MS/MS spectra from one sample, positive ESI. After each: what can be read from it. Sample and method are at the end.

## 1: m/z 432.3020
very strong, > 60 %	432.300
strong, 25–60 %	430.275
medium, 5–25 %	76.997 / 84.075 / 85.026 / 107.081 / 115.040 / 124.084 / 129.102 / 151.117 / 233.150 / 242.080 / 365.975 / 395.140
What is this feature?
Low-mass fragments fit 129.102 C6H13N2O+, 107.081 C3H11N2O2+. No formula scored well. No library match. Retention time: 159 s.

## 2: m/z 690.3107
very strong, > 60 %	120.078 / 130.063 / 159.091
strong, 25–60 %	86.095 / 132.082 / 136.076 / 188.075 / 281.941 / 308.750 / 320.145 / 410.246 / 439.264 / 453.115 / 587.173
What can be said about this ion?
Low-mass fragments fit 159.091 C10H11N2+. No formula scored well. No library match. Retention time: 191 s.

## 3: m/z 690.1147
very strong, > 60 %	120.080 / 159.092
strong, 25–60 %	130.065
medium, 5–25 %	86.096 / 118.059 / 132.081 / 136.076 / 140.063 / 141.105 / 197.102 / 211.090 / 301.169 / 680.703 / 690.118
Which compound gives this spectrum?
Low-mass fragments fit 136.076 C8H10NO+, 132.081 C9H10N+, 130.065 C9H8N+, 120.080 C8H10N+, 86.096 C5H12N+. No formula scored well. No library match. Retention time: 192 s.

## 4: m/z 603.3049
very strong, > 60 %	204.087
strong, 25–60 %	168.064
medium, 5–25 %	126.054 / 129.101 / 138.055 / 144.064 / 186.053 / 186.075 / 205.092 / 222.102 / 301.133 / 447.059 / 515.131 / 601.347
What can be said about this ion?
Low-mass fragments fit 126.054 C6H8NO2+. No formula scored well. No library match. Retention time: 198 s.

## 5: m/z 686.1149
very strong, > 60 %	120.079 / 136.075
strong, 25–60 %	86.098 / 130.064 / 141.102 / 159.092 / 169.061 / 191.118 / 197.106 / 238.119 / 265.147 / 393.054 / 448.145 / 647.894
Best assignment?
Low-mass fragments fit 141.102 C7H13N2O+, 136.075 C8H10NO+, 130.064 C9H8N+. No formula scored well. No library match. Retention time: 200 s.

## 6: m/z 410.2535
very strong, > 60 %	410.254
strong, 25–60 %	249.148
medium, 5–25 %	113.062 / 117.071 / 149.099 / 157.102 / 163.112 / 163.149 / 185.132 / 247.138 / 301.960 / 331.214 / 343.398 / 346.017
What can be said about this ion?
Best ion formula, uncertain: C22H36NO6+. Retention time: 229 s.

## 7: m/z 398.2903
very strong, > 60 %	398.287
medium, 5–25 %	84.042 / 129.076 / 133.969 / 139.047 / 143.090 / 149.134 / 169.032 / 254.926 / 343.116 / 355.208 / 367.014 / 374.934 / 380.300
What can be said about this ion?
Best ion formula, uncertain: C22H40NO5+. This scan alone may not settle the call. Retention time: 233 s.

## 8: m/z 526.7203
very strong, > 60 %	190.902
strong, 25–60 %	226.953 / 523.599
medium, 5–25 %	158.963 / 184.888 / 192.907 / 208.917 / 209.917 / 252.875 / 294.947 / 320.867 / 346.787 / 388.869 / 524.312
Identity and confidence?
Likely inorganic or metal-containing ion. Retention time: 548 s.

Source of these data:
Source: Homo sapiens
Acquired on: impact
Material: feces
Time: day 2
Extract: ethanol-water (9:1)
Method: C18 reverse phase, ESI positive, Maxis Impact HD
Clinical group: healthy
Dataset: Malawi Legume Study
MassIVE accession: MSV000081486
